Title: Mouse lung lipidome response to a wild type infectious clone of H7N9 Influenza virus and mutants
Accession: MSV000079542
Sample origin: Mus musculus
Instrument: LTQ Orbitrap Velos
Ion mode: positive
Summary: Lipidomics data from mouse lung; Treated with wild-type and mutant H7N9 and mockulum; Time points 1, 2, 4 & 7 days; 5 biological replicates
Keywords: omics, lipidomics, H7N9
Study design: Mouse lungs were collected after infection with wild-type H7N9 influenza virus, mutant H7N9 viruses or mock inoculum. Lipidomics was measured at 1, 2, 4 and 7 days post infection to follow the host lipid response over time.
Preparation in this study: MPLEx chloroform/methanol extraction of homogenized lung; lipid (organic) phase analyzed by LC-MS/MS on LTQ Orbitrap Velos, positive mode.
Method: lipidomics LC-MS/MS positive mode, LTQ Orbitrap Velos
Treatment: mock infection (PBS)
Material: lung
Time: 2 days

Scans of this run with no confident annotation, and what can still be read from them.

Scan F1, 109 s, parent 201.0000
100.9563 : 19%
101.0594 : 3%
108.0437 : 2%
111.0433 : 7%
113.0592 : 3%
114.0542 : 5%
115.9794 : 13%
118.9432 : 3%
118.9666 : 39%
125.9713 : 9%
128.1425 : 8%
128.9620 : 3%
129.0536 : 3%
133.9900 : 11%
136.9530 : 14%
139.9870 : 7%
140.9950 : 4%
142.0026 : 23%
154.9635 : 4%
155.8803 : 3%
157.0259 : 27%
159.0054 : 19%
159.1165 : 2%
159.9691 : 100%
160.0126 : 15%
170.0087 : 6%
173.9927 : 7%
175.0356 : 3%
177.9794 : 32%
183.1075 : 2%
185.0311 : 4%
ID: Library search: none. No confident formula.

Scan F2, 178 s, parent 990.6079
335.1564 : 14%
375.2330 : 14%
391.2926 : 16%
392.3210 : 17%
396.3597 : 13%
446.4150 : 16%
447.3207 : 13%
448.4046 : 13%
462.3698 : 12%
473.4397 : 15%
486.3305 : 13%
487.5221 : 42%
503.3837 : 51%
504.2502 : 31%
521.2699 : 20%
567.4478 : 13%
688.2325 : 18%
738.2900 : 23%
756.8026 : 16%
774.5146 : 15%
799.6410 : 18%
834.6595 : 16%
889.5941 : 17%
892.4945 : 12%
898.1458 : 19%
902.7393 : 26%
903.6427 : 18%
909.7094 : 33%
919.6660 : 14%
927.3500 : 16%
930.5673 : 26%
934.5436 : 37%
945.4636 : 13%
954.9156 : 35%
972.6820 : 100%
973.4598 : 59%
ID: Tentative composition C58H90NO8P2+. This ion alone may not settle the call.

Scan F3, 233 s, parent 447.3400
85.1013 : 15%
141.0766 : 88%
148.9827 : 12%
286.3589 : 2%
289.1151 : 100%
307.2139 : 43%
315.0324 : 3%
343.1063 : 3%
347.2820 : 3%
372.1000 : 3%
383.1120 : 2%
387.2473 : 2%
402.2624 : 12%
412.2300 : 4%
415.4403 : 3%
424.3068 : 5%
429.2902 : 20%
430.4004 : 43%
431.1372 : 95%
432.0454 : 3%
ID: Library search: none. No confident formula. Fragments with one fitting formula: 141.0766 C5H9N4O+, 85.1013 C6H13+.

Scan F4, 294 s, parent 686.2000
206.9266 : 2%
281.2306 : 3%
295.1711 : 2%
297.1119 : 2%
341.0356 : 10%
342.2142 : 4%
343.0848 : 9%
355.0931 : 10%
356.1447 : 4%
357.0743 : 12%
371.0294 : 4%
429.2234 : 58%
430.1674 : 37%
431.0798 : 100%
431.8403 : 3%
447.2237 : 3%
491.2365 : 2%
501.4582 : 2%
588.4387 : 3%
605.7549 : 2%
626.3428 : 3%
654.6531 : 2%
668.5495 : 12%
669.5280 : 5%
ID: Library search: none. Formula candidates: C31H37NNaO15+, score 0.36.

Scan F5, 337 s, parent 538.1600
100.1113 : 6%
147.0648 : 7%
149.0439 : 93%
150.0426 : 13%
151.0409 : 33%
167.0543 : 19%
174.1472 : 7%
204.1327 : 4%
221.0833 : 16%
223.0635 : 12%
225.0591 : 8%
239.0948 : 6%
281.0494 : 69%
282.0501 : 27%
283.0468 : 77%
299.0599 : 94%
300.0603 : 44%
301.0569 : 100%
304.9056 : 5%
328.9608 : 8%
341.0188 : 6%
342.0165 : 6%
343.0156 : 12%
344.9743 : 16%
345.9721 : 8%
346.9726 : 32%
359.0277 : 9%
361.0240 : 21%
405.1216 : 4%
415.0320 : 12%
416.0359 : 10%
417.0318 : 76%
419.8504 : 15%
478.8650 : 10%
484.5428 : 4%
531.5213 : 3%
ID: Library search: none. No confident formula. Fragments with one fitting formula: 149.0439 C5H9O5+, 100.1113 C6H14N+.

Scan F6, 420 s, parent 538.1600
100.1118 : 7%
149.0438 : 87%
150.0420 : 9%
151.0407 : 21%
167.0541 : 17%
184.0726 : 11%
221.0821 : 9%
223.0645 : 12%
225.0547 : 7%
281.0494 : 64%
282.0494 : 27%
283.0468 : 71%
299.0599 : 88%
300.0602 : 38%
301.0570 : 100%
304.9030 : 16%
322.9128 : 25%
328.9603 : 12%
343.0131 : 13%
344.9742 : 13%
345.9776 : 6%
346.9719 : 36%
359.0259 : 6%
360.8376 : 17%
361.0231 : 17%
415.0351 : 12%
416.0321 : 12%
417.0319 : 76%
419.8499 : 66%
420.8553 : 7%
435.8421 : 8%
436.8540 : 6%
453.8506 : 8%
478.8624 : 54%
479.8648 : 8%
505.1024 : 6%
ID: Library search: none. No confident formula. Fragments with one fitting formula: 149.0438 C5H9O5+, 100.1118 C6H14N+.

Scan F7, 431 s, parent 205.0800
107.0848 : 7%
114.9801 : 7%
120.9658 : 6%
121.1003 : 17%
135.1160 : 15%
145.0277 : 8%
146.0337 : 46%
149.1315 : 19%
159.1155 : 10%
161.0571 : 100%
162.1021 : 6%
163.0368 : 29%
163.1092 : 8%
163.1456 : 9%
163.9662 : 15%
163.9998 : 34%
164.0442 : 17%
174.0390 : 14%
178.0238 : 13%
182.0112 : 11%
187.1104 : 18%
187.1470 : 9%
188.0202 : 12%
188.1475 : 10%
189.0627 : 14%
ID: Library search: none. No confident formula. Precursor loses CH5N to 174.0390. Fragments with one fitting formula: 174.0390 C6H8NO5+.

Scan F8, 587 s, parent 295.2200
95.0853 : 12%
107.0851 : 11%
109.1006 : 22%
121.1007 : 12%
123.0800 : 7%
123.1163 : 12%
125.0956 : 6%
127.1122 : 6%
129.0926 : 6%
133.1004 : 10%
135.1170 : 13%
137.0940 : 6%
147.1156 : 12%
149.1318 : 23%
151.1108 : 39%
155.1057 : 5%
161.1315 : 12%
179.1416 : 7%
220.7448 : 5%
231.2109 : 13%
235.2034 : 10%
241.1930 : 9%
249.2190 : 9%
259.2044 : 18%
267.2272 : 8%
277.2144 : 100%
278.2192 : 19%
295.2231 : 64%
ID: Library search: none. No confident formula. Fragments with one fitting formula: 161.1315 C12H17+, 149.1318 C11H17+, 147.1156 C11H15+, 133.1004 C10H13+, 123.1163 C9H15+, 121.1007 C9H13+, 109.1006 C8H13+, 107.0851 C8H11+, 95.0853 C7H11+.

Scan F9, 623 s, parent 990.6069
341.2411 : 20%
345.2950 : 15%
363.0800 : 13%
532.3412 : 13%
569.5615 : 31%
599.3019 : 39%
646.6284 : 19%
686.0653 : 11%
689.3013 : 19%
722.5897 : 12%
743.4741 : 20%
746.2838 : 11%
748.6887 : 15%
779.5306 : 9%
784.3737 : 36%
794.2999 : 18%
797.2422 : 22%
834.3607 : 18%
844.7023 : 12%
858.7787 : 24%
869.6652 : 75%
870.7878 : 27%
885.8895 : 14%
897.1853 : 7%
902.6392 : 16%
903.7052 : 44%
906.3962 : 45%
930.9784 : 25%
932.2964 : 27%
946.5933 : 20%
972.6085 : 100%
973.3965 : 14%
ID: Ion formula C58H90NO8P2+; adduct and structure open. This ion alone may not settle the call.

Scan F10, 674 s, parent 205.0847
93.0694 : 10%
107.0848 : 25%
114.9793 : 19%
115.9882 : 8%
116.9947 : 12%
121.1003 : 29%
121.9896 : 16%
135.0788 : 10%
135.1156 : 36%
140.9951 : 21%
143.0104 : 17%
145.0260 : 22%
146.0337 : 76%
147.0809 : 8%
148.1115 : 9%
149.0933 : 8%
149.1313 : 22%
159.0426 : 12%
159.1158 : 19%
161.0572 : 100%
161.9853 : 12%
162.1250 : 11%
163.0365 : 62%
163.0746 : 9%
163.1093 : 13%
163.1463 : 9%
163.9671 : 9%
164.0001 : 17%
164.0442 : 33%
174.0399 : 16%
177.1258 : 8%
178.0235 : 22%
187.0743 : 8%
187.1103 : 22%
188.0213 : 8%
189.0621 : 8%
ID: Tentative composition C12H13O3+. This spectrum alone may not be enough to confirm it.

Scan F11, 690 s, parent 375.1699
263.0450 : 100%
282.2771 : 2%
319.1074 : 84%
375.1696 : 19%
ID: Tentative composition C21H28O4P+.
Peaks:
m/z 263.0450 C13H12O4P+
m/z 319.1074 C17H20O4P+ (loss of C4H8)
m/z 375.1696 C21H28O4P+ precursor

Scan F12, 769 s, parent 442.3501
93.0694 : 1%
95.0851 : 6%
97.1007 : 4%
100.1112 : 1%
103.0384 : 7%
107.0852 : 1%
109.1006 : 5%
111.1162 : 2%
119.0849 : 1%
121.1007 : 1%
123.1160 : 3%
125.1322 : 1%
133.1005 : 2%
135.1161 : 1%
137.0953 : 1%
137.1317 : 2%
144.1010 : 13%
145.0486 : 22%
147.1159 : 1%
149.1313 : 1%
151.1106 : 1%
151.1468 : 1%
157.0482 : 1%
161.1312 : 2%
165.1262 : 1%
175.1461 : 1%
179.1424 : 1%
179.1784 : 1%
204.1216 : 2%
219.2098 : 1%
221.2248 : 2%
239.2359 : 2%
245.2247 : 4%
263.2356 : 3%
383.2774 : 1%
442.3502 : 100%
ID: Tentative composition C25H48NO5+.
Peaks:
m/z 95.0851 C7H11+
m/z 97.1007 C7H13+
m/z 103.0384 C4H7O3+
m/z 107.0852 C8H11+
m/z 109.1006 C8H13+
m/z 111.1162 C8H15+
m/z 119.0849 C9H11+
m/z 121.1007 C9H13+
m/z 123.1160 C9H15+
m/z 133.1005 C10H13+
m/z 135.1161 C10H15+
m/z 137.0953 C9H13O+
m/z 137.1317 C10H17+
m/z 144.1010 C7H14NO2+
m/z 145.0486 C6H9O4+
m/z 147.1159 C11H15+
m/z 149.1313 C11H17+
m/z 151.1106 C10H15O+
m/z 151.1468 C11H19+
m/z 157.0482 C7H9O4+
m/z 161.1312 C12H17+
m/z 179.1784 C13H23+
m/z 204.1216 C9H18NO4+
m/z 219.2098 C16H27+
m/z 221.2248 C16H29+
m/z 239.2359 C16H31O+
m/z 263.2356 C18H31O+
m/z 383.2774 C22H39O5+ (loss of C3H9N)
m/z 442.3502 C25H48NO5+ precursor

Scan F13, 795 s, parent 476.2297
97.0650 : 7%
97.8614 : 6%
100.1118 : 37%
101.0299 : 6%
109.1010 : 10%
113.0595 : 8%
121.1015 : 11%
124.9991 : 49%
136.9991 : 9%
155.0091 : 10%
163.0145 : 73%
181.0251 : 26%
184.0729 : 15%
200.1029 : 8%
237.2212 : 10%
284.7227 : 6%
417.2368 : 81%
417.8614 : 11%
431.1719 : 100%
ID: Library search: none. Formula candidates: C22H40NO6P2+, score 0.09. Precursor loses C2H7N to 431.1719. Fragments with one fitting formula: 113.0595 C6H9O2+, 109.1010 C8H13+, 100.1118 C6H14N+.

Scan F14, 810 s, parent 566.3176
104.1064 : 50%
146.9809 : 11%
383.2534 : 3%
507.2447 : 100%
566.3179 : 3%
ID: Likely the lipid LPC 20:4 (C28H50NO7P, [M+Na]+).
Peaks:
m/z 104.1064 C5H14NO+
m/z 146.9809 C2H5NaO4P+
m/z 507.2447 C25H41NaO7P+ (loss of C3H9N)
m/z 566.3179 C28H50NNaO7P+ precursor

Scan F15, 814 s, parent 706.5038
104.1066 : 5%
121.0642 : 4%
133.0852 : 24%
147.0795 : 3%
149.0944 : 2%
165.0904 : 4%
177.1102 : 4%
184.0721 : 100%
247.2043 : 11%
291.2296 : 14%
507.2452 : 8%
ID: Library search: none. No confident formula. Fragments with one fitting formula: 133.0852 C6H13O3+, 104.1066 C5H14NO+.

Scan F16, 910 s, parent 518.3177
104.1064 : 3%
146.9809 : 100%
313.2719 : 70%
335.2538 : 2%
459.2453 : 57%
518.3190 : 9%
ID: C24H50NNaO7P+; most likely C24H50NO7P as [M+Na]+. No structure assigned.
Peaks:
m/z 146.9809 C2H5NaO4P+
m/z 313.2719 C19H37O3+
m/z 459.2453 C21H41NaO7P+ (loss of C3H9N)
m/z 518.3190 C24H50NNaO7P+ precursor
